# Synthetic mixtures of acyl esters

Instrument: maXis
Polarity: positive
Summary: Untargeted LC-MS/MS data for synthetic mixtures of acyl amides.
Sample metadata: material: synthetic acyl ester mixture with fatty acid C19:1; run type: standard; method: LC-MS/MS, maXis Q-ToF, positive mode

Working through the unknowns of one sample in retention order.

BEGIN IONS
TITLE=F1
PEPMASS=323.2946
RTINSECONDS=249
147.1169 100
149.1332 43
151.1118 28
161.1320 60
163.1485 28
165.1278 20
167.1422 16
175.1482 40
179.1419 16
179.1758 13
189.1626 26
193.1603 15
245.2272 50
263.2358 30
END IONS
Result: Tentatively the lipid FA 18:2 ester of isopropanol (C21H38O2, [M+H]+). (p = 0.63)

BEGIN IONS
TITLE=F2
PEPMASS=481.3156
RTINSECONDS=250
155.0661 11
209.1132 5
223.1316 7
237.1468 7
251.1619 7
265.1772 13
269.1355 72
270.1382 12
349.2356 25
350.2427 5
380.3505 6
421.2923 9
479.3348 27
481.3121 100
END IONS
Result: Ion formula probably C25H46NaO7+. (p = 0.74)

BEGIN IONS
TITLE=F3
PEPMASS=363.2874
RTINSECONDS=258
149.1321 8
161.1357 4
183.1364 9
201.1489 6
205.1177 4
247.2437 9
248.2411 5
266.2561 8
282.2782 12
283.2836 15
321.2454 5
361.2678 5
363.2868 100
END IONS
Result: The ion is C21H40NaO3+. This ion alone may not settle the call.

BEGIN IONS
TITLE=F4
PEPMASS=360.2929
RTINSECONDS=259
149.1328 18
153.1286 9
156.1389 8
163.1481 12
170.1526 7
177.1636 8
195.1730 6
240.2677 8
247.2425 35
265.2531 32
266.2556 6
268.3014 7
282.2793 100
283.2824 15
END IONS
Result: Tentative formulas, best first: C20H42NO2S+ (score 0.12, explains 61%).

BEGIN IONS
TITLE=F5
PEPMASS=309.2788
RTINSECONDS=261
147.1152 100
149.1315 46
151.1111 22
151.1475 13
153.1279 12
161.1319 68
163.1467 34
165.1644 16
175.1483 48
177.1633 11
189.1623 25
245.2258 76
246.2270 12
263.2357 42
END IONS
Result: The ion is C20H37O2+. Class: Fatty Acyls. (p = 1.00)

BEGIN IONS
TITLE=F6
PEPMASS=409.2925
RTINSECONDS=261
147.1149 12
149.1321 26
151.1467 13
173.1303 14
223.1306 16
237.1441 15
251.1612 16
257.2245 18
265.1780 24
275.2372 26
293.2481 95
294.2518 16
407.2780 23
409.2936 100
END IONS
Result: Ion formula probably C22H42NaO5+. This ion alone may not settle the call. (p = 0.84)

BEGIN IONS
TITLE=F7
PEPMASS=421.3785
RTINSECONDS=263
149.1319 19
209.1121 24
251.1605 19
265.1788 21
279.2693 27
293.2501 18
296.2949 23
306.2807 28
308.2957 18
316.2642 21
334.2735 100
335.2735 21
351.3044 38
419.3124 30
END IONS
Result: Tentative formulas, best first: C26H49N2O2+ (score 0.25, explains 40%).

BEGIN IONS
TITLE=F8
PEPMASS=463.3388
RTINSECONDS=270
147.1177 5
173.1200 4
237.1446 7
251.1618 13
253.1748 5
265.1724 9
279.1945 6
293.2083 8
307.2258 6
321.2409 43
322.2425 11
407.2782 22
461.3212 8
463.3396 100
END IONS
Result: Ion formula probably C26H48NaO5+. This scan alone may not settle the call. (p = 0.77)

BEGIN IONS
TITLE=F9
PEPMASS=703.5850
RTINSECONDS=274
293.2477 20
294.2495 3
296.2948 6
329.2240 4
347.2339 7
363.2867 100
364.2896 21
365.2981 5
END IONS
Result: Ion formula probably C42H80NaO6+. This ion alone may not settle the call. (p = 0.73)

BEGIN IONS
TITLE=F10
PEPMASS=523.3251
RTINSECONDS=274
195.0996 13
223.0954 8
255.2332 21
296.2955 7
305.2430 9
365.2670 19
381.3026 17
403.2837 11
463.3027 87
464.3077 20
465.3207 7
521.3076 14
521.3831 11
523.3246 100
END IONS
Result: Ion formula probably C27H48NaO8+. (p = 0.57).
Candidates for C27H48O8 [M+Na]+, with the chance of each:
- 2,3-diacetyloxypropyl 12-acetyloxyoctadecanoate, CCCCCCC(CCCCCCCCCCC(=O)OCC(COC(C)=O)OC(C)=O)OC(C)=O (38%)
- 2,3-diacetyloxypropyl 3-acetyloxyoctadecanoate, CCCCCCCCCCCCCCCC(CC(=O)OCC(COC(C)=O)OC(C)=O)OC(C)=O (5%)
- other (57%)

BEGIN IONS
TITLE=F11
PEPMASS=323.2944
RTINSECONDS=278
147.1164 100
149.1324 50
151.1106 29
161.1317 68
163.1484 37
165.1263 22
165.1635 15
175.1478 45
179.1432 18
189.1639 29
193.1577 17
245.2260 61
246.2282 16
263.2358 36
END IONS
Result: Tentatively the lipid FA 18:2 ester of isopropanol (C21H38O2, [M+H]+). (p = 0.63)

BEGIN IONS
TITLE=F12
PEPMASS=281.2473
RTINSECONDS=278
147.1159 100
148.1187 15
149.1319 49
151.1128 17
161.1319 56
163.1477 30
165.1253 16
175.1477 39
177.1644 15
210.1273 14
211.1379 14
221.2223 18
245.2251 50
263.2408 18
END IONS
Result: Ion formula probably C18H33O2+. May be an in-source fragment.

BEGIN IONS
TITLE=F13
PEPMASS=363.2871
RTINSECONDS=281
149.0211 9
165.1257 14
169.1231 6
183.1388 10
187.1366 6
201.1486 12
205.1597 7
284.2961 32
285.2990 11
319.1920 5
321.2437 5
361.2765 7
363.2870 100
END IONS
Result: The ion is C21H40NaO3+. This ion alone may not settle the call.

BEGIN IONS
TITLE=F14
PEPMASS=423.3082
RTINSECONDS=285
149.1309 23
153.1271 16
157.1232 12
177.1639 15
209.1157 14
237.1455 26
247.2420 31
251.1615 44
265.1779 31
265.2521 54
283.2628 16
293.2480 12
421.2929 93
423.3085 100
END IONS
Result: Ion formula probably C23H44NaO5+. This scan alone may not settle the call. (p = 0.69)

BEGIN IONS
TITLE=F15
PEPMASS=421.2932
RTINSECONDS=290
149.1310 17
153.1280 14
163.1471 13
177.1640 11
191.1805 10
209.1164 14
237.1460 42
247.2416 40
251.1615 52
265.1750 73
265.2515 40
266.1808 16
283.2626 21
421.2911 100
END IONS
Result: Ion formula probably C23H42NaO5+. This ion alone may not settle the call. (p = 0.80)

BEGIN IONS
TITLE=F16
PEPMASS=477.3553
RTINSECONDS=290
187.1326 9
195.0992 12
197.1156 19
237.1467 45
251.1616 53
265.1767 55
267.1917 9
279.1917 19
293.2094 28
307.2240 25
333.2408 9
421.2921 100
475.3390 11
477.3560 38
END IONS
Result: Tentative formulas, best first: C27H50NaO5+ (score 0.09, explains 76%). Mass differences fit C4H8 to 421.2921.

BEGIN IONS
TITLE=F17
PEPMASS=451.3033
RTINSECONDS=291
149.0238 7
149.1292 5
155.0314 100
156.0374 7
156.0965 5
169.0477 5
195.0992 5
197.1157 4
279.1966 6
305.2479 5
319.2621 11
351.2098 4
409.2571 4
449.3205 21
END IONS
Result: Ion formula probably C24H44NaO6+. (p = 0.87).
Candidates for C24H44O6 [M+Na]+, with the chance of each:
- Stearolac, CCCCCCCCCCCCCCCCCC(=O)OC(C)C(=O)OC(C)C(=O)O (23%)
- Sorbitan monooleate, CCCCCCCCC=CCCCCCCCC(=O)OCC(O)C1OCC(O)C1O (8%)
- other (69%)

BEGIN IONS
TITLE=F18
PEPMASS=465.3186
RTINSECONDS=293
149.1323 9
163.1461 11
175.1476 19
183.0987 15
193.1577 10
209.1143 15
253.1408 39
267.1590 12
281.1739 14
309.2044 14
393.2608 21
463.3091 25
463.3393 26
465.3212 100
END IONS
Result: Unassigned.

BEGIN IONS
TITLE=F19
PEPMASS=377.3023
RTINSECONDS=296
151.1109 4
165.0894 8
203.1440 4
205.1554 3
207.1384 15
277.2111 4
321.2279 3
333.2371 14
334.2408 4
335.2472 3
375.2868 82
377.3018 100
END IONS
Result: Ion formula probably C22H42NaO3+. This ion alone may not settle the call.

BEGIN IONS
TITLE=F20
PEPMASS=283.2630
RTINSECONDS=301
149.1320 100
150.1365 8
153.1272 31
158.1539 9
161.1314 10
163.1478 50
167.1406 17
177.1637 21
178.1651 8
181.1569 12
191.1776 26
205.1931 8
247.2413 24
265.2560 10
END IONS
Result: Likely formula C18H34O2 ([M+H]+, ion C18H35O2+). This scan alone may not settle the call. (p = 0.72).
Candidates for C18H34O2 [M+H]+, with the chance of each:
- CC(CCCC(C)(C)O)C1CCC2C(O)CCCC12C (12%)
- other (88%)

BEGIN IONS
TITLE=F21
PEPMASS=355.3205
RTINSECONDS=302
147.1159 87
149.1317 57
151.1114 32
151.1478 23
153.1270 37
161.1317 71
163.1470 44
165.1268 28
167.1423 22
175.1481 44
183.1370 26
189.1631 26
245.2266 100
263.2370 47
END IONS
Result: Likely formula C22H42O3 ([M+H]+, ion C22H43O3+). (p = 0.98)

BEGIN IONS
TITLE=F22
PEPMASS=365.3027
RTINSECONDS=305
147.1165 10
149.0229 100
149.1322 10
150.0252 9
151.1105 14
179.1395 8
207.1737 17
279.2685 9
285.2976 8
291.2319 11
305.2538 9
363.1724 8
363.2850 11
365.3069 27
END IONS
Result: The ion is C21H42NaO3+. This ion alone may not settle the call.

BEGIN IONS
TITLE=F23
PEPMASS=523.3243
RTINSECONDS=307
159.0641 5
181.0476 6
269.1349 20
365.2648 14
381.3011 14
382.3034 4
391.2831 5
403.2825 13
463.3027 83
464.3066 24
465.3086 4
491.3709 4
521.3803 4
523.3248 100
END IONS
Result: Tentatively 2,3-diacetyloxypropyl 12-acetyloxyoctadecanoate, CCCCCCC(CCCCCCCCCCC(=O)OCC(COC(C)=O)OC(C)=O)OC(C)=O or a related isomer (C27H48O8, [M+Na]+). (p = 0.51).
Candidates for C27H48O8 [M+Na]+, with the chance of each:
- 2,3-diacetyloxypropyl 12-acetyloxyoctadecanoate, CCCCCCC(CCCCCCCCCCC(=O)OCC(COC(C)=O)OC(C)=O)OC(C)=O (37%)
- 1,3-diacetyloxypropan-2-yl 12-acetyloxyoctadecanoate, CCCCCCC(CCCCCCCCCCC(=O)OC(COC(C)=O)COC(C)=O)OC(C)=O (7%)
- CCCCCCCC(CCCCCCCCCC(=O)OCC(COC(C)=O)OC(C)=O)OC(C)=O (6%)
- 2,3-diacetyloxypropyl 3-acetyloxyoctadecanoate, CCCCCCCCCCCCCCCC(CC(=O)OCC(COC(C)=O)OC(C)=O)OC(C)=O (3%)
- other (47%)

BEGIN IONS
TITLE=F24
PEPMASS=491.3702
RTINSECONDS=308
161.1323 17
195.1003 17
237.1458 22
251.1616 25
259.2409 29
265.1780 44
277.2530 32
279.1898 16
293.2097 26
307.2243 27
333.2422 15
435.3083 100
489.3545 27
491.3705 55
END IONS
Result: By mass alone: 161.1323 C12H17+.

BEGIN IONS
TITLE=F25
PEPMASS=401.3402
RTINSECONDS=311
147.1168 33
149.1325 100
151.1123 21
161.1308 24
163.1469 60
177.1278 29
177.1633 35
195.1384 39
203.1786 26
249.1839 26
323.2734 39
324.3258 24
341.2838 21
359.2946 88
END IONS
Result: By mass alone: 147.1168 C11H15+.

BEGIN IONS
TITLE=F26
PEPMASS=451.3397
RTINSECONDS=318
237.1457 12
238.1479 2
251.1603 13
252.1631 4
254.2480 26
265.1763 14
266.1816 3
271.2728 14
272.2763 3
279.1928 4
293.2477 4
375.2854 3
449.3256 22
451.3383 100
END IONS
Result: Ion formula probably C27H47O5+. This scan alone may not settle the call.

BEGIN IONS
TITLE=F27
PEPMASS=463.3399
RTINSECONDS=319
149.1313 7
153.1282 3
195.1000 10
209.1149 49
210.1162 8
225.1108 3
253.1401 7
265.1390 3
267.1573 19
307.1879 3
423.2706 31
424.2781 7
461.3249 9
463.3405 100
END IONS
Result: Ion formula probably C26H48NaO5+. (p = 0.58)

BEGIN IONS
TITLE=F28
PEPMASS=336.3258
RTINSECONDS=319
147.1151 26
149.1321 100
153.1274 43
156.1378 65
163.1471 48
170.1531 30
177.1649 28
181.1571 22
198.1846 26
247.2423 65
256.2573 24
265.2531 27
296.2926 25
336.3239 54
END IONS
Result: Ion formula probably C22H42NO+. (p = 0.63)

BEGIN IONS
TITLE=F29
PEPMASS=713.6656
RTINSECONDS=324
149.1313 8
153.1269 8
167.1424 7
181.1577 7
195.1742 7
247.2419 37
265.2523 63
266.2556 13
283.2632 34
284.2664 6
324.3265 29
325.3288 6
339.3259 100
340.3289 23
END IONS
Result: Ion formula probably C44H89O6+. Class: Fatty Acyls. (p = 0.81)
